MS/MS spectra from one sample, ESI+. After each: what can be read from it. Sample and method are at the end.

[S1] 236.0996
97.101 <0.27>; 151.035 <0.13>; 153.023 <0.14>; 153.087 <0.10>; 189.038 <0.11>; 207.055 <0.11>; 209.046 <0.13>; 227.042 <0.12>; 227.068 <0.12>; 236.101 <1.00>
Not annotated. Eluted at 251 s.

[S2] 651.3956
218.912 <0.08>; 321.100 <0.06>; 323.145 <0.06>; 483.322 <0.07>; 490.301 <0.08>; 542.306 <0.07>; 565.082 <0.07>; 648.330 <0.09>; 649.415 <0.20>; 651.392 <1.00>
Best ion formula, uncertain: C36H59O8S+. A better scan would help confirm this. Eluted at 291 s.

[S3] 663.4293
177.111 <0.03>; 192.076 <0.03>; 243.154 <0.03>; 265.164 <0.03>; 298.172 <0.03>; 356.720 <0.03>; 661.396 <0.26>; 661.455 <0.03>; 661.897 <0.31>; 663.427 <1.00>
Best ion formula, uncertain: C32H64NaO12+. Another ion of the same compound would help confirm this. Eluted at 365 s.

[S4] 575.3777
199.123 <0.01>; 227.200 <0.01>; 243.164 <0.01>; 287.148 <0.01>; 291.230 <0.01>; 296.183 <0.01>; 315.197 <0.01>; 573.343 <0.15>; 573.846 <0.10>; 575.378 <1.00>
Best ion formula, uncertain: C28H56NaO10+. A better scan would help confirm this. Eluted at 366 s.

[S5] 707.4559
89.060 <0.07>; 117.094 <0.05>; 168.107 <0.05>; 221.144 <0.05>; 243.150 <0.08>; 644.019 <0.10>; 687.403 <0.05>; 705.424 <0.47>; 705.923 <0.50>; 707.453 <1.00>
Best ion formula, uncertain: C34H68NaO13+. A better scan would help confirm this. Eluted at 364 s.

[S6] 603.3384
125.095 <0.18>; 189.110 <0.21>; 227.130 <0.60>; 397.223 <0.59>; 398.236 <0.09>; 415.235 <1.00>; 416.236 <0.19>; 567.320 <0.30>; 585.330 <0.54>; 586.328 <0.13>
Best ion formula, uncertain: C30H51O12+. Another ion of the same compound would help confirm this. Eluted at 303 s.

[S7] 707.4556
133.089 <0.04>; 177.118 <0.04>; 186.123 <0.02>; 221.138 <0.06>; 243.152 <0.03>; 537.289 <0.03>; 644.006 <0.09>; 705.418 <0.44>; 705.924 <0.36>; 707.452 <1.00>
Best ion formula, uncertain: C34H68NaO13+. A better scan would help confirm this. Eluted at 365 s.

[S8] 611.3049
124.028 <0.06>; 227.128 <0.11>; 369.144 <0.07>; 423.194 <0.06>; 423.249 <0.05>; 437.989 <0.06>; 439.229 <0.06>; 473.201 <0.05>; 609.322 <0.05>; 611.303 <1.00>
Ion formula C29H48NaO12+; adduct and structure open. A better scan would help confirm this. Eluted at 293 s.

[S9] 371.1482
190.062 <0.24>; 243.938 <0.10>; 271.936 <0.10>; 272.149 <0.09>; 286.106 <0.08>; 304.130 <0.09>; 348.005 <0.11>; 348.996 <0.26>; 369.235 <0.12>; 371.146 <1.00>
Best ion formula, uncertain: C19H24NaO6+. A better scan would help confirm this. Eluted at 268 s.

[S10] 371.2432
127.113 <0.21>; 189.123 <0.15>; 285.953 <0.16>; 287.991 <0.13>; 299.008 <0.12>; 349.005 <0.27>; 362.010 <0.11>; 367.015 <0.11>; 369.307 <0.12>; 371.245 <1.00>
No annotation. Eluted at 321 s.

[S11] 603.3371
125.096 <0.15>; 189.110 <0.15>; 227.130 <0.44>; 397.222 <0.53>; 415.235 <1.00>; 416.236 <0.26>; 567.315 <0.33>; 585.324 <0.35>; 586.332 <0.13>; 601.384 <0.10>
Best ion formula, uncertain: C30H51O12+. Another ion of the same compound would help confirm this. Eluted at 305 s.

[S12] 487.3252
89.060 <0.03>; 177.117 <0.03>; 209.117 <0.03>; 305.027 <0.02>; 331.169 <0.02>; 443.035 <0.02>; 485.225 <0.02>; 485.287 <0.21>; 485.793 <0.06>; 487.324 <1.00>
Best ion formula, uncertain: C24H48NaO8+. Another ion of the same compound would help confirm this. Eluted at 367 s.

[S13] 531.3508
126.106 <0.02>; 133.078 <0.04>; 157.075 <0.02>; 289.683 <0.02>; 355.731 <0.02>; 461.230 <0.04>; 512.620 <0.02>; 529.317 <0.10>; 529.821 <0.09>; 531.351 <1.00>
Best ion formula, uncertain: C26H52NaO9+. Another ion of the same compound would help confirm this. Eluted at 366 s.

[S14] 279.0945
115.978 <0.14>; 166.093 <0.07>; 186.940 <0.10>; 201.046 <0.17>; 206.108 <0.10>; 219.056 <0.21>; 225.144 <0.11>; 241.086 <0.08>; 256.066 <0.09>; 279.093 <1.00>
Best ion formula, uncertain: C18H16OP+. A better scan would help confirm this. Eluted at 261 s.

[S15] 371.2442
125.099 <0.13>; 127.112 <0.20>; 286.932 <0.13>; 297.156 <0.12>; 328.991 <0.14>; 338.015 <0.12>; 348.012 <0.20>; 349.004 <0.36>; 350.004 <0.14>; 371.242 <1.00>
Best ion formula, uncertain: C20H35O6+. A better scan would help confirm this. Some main peaks are unassigned, so the spectrum may be mixed. Eluted at 322 s.

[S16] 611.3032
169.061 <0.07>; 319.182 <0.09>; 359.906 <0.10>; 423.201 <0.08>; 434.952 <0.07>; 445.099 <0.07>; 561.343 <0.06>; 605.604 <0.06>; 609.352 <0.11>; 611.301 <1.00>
Best ion formula, uncertain: C29H48NaO12+. A better scan would help confirm this. Eluted at 294 s.

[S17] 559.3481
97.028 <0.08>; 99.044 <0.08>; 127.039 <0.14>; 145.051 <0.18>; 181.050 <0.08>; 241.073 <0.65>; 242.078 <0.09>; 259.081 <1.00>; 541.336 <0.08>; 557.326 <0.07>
Small ions: 145.051 C7H5N4+, 127.039 C6H7O3+, 99.044 C5H7O2+, 97.028 C5H5O2+. Eluted at 347 s.

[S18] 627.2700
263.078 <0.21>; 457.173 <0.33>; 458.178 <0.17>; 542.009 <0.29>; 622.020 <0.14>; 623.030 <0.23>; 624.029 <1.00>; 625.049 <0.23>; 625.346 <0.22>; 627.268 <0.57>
Best ion formula, uncertain: C36H39N2O8+. Another ion of the same compound would help confirm this. Some main peaks are unassigned, so the spectrum may be mixed. Eluted at 294 s.

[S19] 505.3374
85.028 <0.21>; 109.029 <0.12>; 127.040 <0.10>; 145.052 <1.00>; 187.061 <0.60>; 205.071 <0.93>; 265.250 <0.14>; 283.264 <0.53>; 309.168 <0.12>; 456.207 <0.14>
Best ion formula, uncertain: C26H49O9+. A better scan would help confirm this. Eluted at 342 s.

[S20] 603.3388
125.096 <0.18> <C8H13O+>; 171.105 <0.13>; 227.128 <0.55> <C12H19O4+>; 397.225 <0.51>; 415.234 <1.00> <C21H35O8+>; 416.239 <0.25>; 567.311 <0.34>; 568.324 <0.20> <C30H48O10+•>; 585.329 <0.45>; 586.332 <0.15>
Best ion formula, uncertain: C30H51O12+. Eluted at 304 s.

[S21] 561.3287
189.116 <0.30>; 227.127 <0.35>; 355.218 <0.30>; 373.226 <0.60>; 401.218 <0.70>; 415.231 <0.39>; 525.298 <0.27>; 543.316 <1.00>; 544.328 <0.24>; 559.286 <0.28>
Best ion formula, uncertain: C28H49O11+. A better scan would help confirm this. Eluted at 288 s.

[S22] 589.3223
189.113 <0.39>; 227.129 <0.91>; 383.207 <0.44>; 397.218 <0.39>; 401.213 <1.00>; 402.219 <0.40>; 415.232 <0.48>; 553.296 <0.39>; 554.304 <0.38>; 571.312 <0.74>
Ion formula C29H49O12+; adduct and structure open. A better scan would help confirm this. Eluted at 294 s.

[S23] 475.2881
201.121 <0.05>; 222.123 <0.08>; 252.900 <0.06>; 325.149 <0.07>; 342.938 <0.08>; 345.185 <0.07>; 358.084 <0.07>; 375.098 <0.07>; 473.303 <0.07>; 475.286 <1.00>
Best ion formula, uncertain: C22H44NaO9+. Another ion of the same compound would help confirm this. Eluted at 286 s.

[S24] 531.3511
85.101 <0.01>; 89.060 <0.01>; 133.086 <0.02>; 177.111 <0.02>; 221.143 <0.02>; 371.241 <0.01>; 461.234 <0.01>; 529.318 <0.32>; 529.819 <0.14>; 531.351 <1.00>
Best ion formula, uncertain: C26H52NaO9+. Another ion of the same compound would help confirm this. Eluted at 367 s.

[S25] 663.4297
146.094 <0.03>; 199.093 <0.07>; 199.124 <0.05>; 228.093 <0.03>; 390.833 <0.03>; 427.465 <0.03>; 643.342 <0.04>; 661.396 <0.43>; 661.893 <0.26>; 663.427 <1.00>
Best ion formula, uncertain: C32H64NaO12+. Another ion of the same compound would help confirm this. Eluted at 364 s.

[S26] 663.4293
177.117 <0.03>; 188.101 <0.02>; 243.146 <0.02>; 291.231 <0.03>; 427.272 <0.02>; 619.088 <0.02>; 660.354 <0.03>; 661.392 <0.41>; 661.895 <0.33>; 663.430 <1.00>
Best ion formula, uncertain: C32H64NaO12+. Another ion of the same compound would help confirm this. Eluted at 367 s.

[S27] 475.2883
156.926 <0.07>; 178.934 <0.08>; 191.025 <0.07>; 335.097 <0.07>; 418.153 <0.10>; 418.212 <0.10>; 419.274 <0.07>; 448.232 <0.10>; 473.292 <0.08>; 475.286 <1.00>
Ion formula C22H44NaO9+; adduct and structure open. Another ion of the same compound would help confirm this. Eluted at 287 s.

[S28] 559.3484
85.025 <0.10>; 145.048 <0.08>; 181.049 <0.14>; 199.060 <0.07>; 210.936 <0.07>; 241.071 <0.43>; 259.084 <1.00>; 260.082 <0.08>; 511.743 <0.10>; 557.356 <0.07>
Ion formula C29H51O10+; adduct and structure open. A better scan would help confirm this. Some main peaks are unassigned, so the spectrum may be mixed. Eluted at 347 s.

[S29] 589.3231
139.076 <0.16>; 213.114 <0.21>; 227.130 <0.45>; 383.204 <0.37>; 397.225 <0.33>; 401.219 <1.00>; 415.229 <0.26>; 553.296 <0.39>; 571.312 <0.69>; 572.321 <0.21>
Ion formula C29H49O12+; adduct and structure open. A better scan would help confirm this. Eluted at 294 s.

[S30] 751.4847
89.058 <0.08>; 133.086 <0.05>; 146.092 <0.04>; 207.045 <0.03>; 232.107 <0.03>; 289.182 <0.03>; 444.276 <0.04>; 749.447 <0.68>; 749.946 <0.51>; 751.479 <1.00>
Best ion formula, uncertain: C36H72NaO14+. A better scan would help confirm this. Eluted at 365 s.
